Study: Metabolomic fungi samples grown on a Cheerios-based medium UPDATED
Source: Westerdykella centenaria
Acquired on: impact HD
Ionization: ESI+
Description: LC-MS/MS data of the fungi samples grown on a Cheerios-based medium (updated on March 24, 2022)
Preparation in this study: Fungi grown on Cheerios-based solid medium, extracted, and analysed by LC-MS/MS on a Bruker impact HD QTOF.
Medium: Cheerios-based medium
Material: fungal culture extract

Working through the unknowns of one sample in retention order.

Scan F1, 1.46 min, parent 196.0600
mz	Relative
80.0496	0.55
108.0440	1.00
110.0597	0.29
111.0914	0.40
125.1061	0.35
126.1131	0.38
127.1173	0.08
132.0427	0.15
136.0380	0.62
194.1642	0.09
Formula candidates: C9H10NO4+ 0.93. The first would be C9H9NO4 as [M+H]+. If C9H10NO4+: peaks explained: 136.0380 C7H6NO2+, 110.0597 C6H8NO+, 108.0440 C6H6NO+, 80.0496 C5H6N+. Precursor loses C2H4O2 to 136.0380, CH2O2 + H2O to 132.0427, C3H2O3 to 110.0597.

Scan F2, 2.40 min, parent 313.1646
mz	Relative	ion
83.0496	0.24	C5H7O+
133.0277	0.31	C8H5O2+ (loss of C8H20O4)
149.0584	0.24	C9H9O2+ (loss of C7H16O4)
151.0386	0.65	C8H7O3+ (loss of C8H18O3)
161.0588	1.00	C10H9O2+ (loss of C6H16O4)
169.0502	0.67	C8H9O4+ (loss of C8H16O2)
185.0592	0.32
203.0706	0.99
221.0805	0.26
225.1125	0.25	C12H17O4+ (loss of C4H8O2)
Tentative composition C16H25O6+. Confidence 0.84.

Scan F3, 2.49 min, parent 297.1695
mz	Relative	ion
83.0492	0.10	C5H7O+
123.0429	0.11
133.0275	0.53	C8H5O2+ (loss of C8H20O3)
151.0383	0.71	C8H7O3+ (loss of C8H18O2)
169.0490	1.00	C8H9O4+ (loss of C8H16O)
170.0530	0.09
187.0746	0.20
205.0854	0.43
207.1013	0.11	C12H15O3+ (loss of C4H10O2)
225.1115	0.46	C12H17O4+ (loss of C4H8O)
Tentative composition C16H25O5+. The call may need more than this one scan. Confidence 0.65.

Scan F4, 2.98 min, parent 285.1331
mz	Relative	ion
91.0535	0.66	C7H7+ (loss of C7H14O6)
105.0692	1.00	C8H9+ (loss of C6H12O6)
107.0847	0.51	C8H11+ (loss of C6H10O6)
117.0688	0.50	C9H9+ (loss of C5H12O6)
119.0851	0.76	C9H11+ (loss of C5H10O6)
123.0795	0.46
128.0611	0.48	C10H8+•
129.0692	0.71	C10H9+ (loss of C4H12O6)
130.0652	0.52
135.0793	0.69	C9H11O+ (loss of C5H10O5)
Ion C14H21O6+, likely [M+H]+ of C14H20O6; structure open. Confidence 0.84.
Ranked candidates for C14H20O6 [M+H]+: CC1C(=O)OC2OC3(C)CCC4C(O)CCC1C24OO3 (0.07) | CC1CC(O)C23OC4(O)CC12CC(=O)OOC3(C)C4C (0.04) | something else (0.89)

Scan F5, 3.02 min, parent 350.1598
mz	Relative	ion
109.0638	0.06	C7H9O+
121.0645	1.00	C8H9O+
122.0669	0.10
123.0790	0.10
133.0626	0.16
159.0789	0.07	C11H11O+ (loss of C7H13NO5)
161.0586	0.15	C10H9O2+ (loss of C8H15NO4)
197.0971	0.06	C14H13O+ (loss of C4H11NO5)
209.0968	0.07	C15H13O+ (loss of C3H11NO5)
225.0893	0.06	C15H13O2+ (loss of C3H11NO4)
Tentative composition C18H24NO6+. Confidence 0.58.

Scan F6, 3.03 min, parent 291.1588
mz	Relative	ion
91.0538	0.06	C7H7+
121.0641	1.00	C8H9O+ (loss of C9H14O3)
122.0679	0.11
123.0812	0.05
133.0655	0.05	C9H9O+ (loss of C8H14O3)
151.0734	0.04
159.0791	0.04	C11H11O+ (loss of C6H12O3)
171.0809	0.04	C12H11O+ (loss of C5H12O3)
175.0761	0.04	C11H11O2+ (loss of C6H12O2)
227.1436	0.05	C16H19O+ (loss of CH2O2 + H2O)
Ion C17H23O4+, likely [M+H]+ of C17H22O4; structure open. Confidence 0.84.

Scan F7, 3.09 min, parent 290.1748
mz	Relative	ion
121.0637	1.00	C8H9O+ (loss of C9H15NO2)
122.0671	0.10
123.0792	0.09
131.0851	0.06	C10H11+ (loss of C7H13NO3)
133.0641	0.43	C9H9O+ (loss of C8H15NO2)
136.0749	0.08	C8H10NO+ (loss of C9H14O2)
150.0927	0.15
158.0969	0.15	C11H12N+ (loss of C6H12O3)
161.0592	0.52	C10H9O2+ (loss of C7H15NO)
178.0878	0.07
Tentative composition C17H24NO3+. Confidence 0.87.

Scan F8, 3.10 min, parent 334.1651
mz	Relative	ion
121.0636	1.00	C8H9O+
122.0664	0.09
133.0643	0.28	C9H9O+
150.0917	0.12	C9H12NO+ (loss of C9H12O4)
161.0591	0.41	C10H9O2+ (loss of C8H15NO3)
178.0869	0.07	C10H12NO2+ (loss of C8H12O3)
287.1288	0.04	C17H19O4+ (loss of CH5NO)
Ion C18H24NO5+, likely [M+H]+ of C18H23NO5; structure open. Confidence 0.76.

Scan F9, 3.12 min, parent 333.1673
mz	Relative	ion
111.0539	0.23
111.0799	0.07	C7H11O+
121.0643	0.71	C8H9O+
133.0627	0.09	C7H10NaO+
147.0549	0.14
149.0596	0.13	C9H9O2+ (loss of C8H17NaO3)
161.0617	0.08
205.0958	0.12
217.0964	0.15
333.1666	1.00	C17H26NaO5+ (precursor)
Ion C17H26NaO5+, likely [M+Na]+ of C17H26O5; structure open. Another ion of the same compound would help confirm this. Confidence 0.74.

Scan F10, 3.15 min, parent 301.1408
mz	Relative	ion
83.0498	0.54	C5H7O+
91.0522	0.24
119.0850	0.32	C9H11+ (loss of C7H11NaO4)
131.0869	0.32
143.0846	0.24	C11H11+ (loss of C5H11NaO4)
200.1433	0.27
216.0744	0.26	C11H13NaO3+•
242.0789	0.20
285.1464	0.23
301.1417	1.00	C16H22NaO4+ (precursor)
Tentative composition C16H22NaO4+. Confidence 0.62.

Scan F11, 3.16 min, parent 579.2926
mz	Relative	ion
301.1403	0.20	C16H22NaO4+
303.1561	1.00
304.1589	0.11
Tentative composition C32H44NaO8+. Another ion of the same compound would help confirm this. Confidence 0.65.

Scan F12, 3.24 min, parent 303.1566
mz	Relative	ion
105.0701	0.05	C8H9+ (loss of C8H15NaO4)
119.0857	0.08	C9H11+ (loss of C7H13NaO4)
121.0642	0.78	C8H9O+ (loss of C8H15NaO3)
129.0676	0.04
147.0803	0.20	C10H11O+ (loss of C6H13NaO3)
175.0747	0.34	C11H11O2+ (loss of C5H13NaO2)
182.1060	0.05
225.1094	0.04	C10H18NaO4+ (loss of C6H6)
243.1368	0.04
303.1575	1.00	C16H24NaO4+ (precursor)
Tentative composition C16H24NaO4+. Confidence 0.84.

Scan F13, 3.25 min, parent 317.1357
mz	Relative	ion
121.0639	1.00	C8H9O+ (loss of C8H13NaO4)
123.0767	0.11
131.0861	0.18	C10H11+ (loss of C6H11NaO5)
133.0652	0.11	C9H9O+ (loss of C7H13NaO4)
135.0786	0.20	C7H12NaO+ (loss of C9H10O4)
145.0999	0.10	C11H13+ (loss of C5H9NaO5)
147.0786	0.19	C8H12NaO+ (loss of C8H10O4)
149.0600	0.19	C9H9O2+ (loss of C7H13NaO3)
150.0917	0.29
163.0724	0.15	C8H12NaO2+ (loss of C8H10O3)
Tentative composition C16H22NaO5+. Another ion of the same compound would help confirm this. Confidence 0.87.

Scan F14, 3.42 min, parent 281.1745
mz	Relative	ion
83.0489	1.00	C5H7O+ (loss of C11H18O3)
105.0689	0.50	C8H9+ (loss of C8H16O4)
121.0642	0.42	C8H9O+ (loss of C8H16O3)
131.0854	0.65	C10H11+ (loss of C6H14O4)
135.0803	0.61	C9H11O+ (loss of C7H14O3)
139.0743	0.50	C8H11O2+ (loss of C8H14O2)
147.0799	0.54	C10H11O+ (loss of C6H14O3)
159.0794	0.52
163.0757	0.39	C10H11O2+ (loss of C6H14O2)
177.0912	0.51	C11H13O2+ (loss of C5H12O2)
Ion C16H25O4+, likely [M+H]+ of C16H24O4; structure open. Confidence 0.84.

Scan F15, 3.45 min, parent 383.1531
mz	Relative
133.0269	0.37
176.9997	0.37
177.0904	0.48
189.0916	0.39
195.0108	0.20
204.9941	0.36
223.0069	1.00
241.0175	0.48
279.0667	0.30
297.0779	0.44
No confident match or formula.

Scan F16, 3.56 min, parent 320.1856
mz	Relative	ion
121.0634	1.00	C8H9O+ (loss of C10H17NO3)
133.0641	0.15	C9H9O+ (loss of C9H17NO3)
141.0685	0.25	C11H9+ (loss of C7H17NO4)
143.0856	0.20	C11H11+ (loss of C7H15NO4)
158.0957	0.39	C11H12N+ (loss of C7H14O4)
159.0824	0.17
169.0651	0.19	C12H9O+ (loss of C6H17NO3)
171.0806	0.12	C12H11O+ (loss of C6H15NO3)
187.0715	0.14
255.1372	0.14	C17H19O2+ (loss of CH7NO2)
Ion C18H26NO4+, likely [M+H]+ of C18H25NO4; structure open. Confidence 0.84.

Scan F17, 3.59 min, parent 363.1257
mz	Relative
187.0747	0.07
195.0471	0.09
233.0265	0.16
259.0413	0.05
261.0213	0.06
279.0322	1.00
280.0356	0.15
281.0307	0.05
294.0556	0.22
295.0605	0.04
Formula candidates: C19H23O5S+ 0.46.

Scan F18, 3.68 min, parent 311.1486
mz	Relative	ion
83.0489	0.07	C5H7O+
97.0646	0.06	C6H9O+
131.0852	0.07	C10H11+ (loss of C6H12O6)
139.0386	0.22	C7H7O3+ (loss of C9H16O3)
155.0699	0.05	C8H11O3+ (loss of C8H12O3)
163.1102	0.05	C11H15O+ (loss of C5H8O5)
208.1082	0.10	C12H16O3+•
209.1171	1.00	C12H17O3+ (loss of C4H6O3)
210.1198	0.16
251.1276	0.12	C14H19O4+ (loss of C2H4O2)
Tentative composition C16H23O6+. Confidence 0.51.

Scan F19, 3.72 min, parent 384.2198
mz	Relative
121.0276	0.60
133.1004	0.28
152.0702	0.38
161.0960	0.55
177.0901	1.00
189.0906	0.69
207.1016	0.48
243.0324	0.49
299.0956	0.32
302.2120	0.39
Formula candidates: C20H34NO4S+ 0.58; C23H30NO4+ 0.08. If C20H34NO4S+: fragment formulas: 207.1016 C12H15O3+, 189.0906 C12H13O2+, 177.0901 C11H13O2+, 161.0960 C11H13O+, 152.0702 C8H10NO2+, 133.1004 C10H13+, 121.0276 C7H5O2+.

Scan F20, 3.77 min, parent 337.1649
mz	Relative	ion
83.0484	0.16	C5H7O+
109.0645	0.19	C7H9O+
119.0841	0.17	C9H11+
131.0856	0.16	C10H11+
147.0794	0.22	C10H11O+ (loss of C8H14O5)
175.0759	0.21	C11H11O2+ (loss of C7H14O4)
187.0738	1.00	C12H11O2+ (loss of C6H14O4)
203.0689	0.15	C12H11O3+ (loss of C6H14O3)
221.0808	0.35	C12H13O4+ (loss of C6H12O2)
243.1366	0.15	C16H19O2+ (loss of C2H6O4)
Tentative composition C18H25O6+. Confidence 0.60.

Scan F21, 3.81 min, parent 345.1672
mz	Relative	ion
141.0702	0.10	C11H9+
143.0836	0.05
158.0986	0.09
169.0660	0.06
187.0766	0.06
217.0824	0.07	C11H14NaO3+ (loss of C7H12O2)
285.1454	0.05	C16H22NaO3+ (loss of C2H4O2)
287.1624	0.05
299.0766	0.06
345.1681	1.00	C18H26NaO5+ (precursor)
Tentative composition C18H26NaO5+. Confidence 0.58.

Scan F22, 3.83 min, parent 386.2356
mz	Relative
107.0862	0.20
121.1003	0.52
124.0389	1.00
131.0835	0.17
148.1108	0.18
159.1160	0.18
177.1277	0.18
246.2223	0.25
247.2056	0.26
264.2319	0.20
Fragments with one fitting formula: 159.1160 C12H15+, 107.0862 C8H11+.

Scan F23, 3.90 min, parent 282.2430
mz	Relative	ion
91.0539	0.79	C7H7+ (loss of C10H25NO2)
105.0691	0.73	C8H9+ (loss of C9H23NO2)
119.0852	0.66	C9H11+ (loss of C8H21NO2)
128.0614	0.58
129.0689	0.60	C10H9+ (loss of C7H23NO2)
131.0855	1.00	C10H11+ (loss of C7H21NO2)
142.0770	0.37
143.0842	0.62	C11H11+ (loss of C6H21NO2)
147.0798	0.41	C10H11O+ (loss of C7H21NO)
159.0791	0.38
Tentative composition C17H32NO2+. Confidence 0.66.

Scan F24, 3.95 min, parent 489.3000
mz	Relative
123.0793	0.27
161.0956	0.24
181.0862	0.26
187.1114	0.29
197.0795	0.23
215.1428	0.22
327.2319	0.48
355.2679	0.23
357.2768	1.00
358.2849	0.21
Unassigned.

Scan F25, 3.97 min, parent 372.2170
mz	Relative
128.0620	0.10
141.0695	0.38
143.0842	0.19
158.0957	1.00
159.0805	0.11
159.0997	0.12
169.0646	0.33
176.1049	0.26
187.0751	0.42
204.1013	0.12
Fragments with one fitting formula: 158.0957 C11H12N+, 141.0695 C11H9+.

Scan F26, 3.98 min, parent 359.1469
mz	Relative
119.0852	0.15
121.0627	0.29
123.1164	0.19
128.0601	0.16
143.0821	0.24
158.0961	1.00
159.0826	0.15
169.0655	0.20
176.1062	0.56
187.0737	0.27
Fragments with one fitting formula: 158.0961 C11H12N+, 123.1164 C9H15+, 119.0852 C9H11+.

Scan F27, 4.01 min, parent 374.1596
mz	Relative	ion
121.0641	1.00	C8H9O+
133.0638	0.27	C9H9O+
158.0953	0.15	C11H12N+
160.0760	0.38	C10H10NO+
226.1214	0.17	C15H16NO+ (loss of C5H8O5)
268.1322	0.28	C17H18NO2+ (loss of C3H6O4)
286.1464	0.19
296.1296	0.16	C18H18NO3+ (loss of C2H6O3)
314.1397	0.88	C18H20NO4+ (loss of C2H4O2)
315.1423	0.23
Ion C20H24NO6+, likely [M+H]+ of C20H23NO6; structure open. Confidence 0.77.

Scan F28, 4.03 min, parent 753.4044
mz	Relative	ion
85.0273	0.23	C4H5O2+
123.0415	0.21
129.0547	0.40	C6H9O3+
145.0497	0.14	C6H9O4+
147.0656	0.25	C6H11O4+
157.1012	0.21	C12H13+
253.1945	1.00	C19H25+
271.2056	0.33	C19H27O+
409.2746	0.22	C27H37O3+
579.3112	0.14	C31H47O10+ (loss of C8H14O4)
Tentative composition C39H61O14+. Class: Steroids and steroid derivatives. Confidence 0.61.

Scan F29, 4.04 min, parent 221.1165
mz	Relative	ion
105.0690	0.42	C8H9+ (loss of C5H8O3)
119.0851	0.68	C9H11+ (loss of C4H6O3)
129.0689	0.35	C10H9+ (loss of C3H8O3)
141.0696	0.35	C11H9+ (loss of C2H8O3)
142.0771	1.00	C11H10+•
145.0641	0.39	C10H9O+ (loss of C3H8O2)
147.1163	0.42	C11H15+ (loss of C2H2O3)
160.0882	0.42	C11H12O+•
188.0828	0.63	C12H12O2+•
209.0110	0.33
Ion C13H17O3+, likely [M+H]+ of C13H16O3; structure open. Confidence 0.84.
Ranked candidates for C13H16O3 [M+H]+: CC=C(C)C=C(C)c1cc(O)c(C)c(=O)o1 (in silico) (0.12) | CC=C(C)C=Cc1oc(=O)c(C)c(O)c1C (in silico) (0.04) | 6-hydroxy-3,4,5,7-tetramethyl-3,4-dihydroisochromen-8-one, CC1=C(O)C(C)=C2C(=COC(C)C2C)C1=O (0.03) | something else (0.81)

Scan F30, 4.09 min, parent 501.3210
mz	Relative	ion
123.0802	0.14
187.1102	0.17	C13H15O+
235.1438	0.14
251.1290	0.24	C14H19O4+
323.2382	0.23	C23H31O+ (loss of C7H14O5)
357.2057	0.31	C22H29O4+ (loss of C8H16O2)
385.2359	1.00	C24H33O4+ (loss of C6H12O2)
386.2406	0.20
387.2506	0.47	C24H35O4+ (loss of C6H10O2)
499.3008	0.13
Tentative composition C30H45O6+. Confidence 0.61.

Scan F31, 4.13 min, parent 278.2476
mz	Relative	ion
70.0650	0.54	C4H8N+
83.0501	0.11	C5H7O+ (loss of C13H25N)
96.0796	0.06	C6H10N+ (loss of C12H22O)
100.0756	0.05	C5H10NO+ (loss of C13H22)
109.0987	0.04
112.0782	0.05
123.0792	0.04
260.2399	0.06
262.2517	0.14
278.2484	1.00	C18H32NO+ (precursor)
Ion C18H32NO+, likely [M+H]+ of C18H31NO; structure open. Confidence 0.74.
Ranked candidates for C18H31NO [M+H]+: Lepadin B, CCCCC=CC=CC1CCCC2NC(C)C(O)CC12 (0.14) | CCC=CC1C=CC2CCCC2C1CCC(O)C(C)N (0.06) | something else (0.80)

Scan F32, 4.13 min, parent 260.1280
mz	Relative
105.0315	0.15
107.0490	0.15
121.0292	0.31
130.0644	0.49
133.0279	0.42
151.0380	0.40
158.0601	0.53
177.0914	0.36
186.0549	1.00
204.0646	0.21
Formula candidates: C15H18NO3+ 0.83. The first would be C15H17NO3 as [M+H]+. If C15H18NO3+: main product ions: 204.0646 C11H10NO3+, 186.0549 C11H8NO2+, 177.0914 C11H13O2+, 158.0601 C10H8NO+, 151.0380 C8H7O3+, 133.0279 C8H5O2+, 130.0644 C9H8N+, 121.0292 C7H5O2+, 107.0490 C7H7O+. Precursor loses C4H8 to 204.0646.

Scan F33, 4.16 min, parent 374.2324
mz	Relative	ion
128.0625	0.10	C10H8+•
131.0846	0.07	C10H11+
141.0695	0.46	C11H9+
143.0836	0.21
158.0961	1.00	C11H12N+
159.0814	0.09
169.0643	0.38	C12H9O+
176.1068	0.34	C11H14NO+ (loss of C11H18O3)
187.0742	0.41	C12H11O2+ (loss of C10H21NO2)
204.1027	0.12	C12H14NO2+ (loss of C10H18O2)
Ion C22H32NO4+, likely [M+H]+ of C22H31NO4; structure open. Confidence 0.84.

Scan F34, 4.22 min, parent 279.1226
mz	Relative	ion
83.0488	0.70	C5H7O+ (loss of C10H12O4)
131.0858	0.31	C10H11+ (loss of C5H8O5)
139.0383	1.00	C7H7O3+ (loss of C8H12O2)
145.0635	0.18	C10H9O+ (loss of C5H10O4)
159.0794	0.35	C11H11O+ (loss of C4H8O4)
160.0867	0.28	C11H12O+•
173.0965	0.18	C12H13O+ (loss of C3H6O4)
175.0743	0.17	C11H11O2+ (loss of C4H8O3)
188.0825	0.42	C12H12O2+•
203.1062	0.90	C13H15O2+ (loss of C2H4O3)
Ion C15H19O5+, likely [M+H]+ of C15H18O5; structure open. Confidence 0.84.
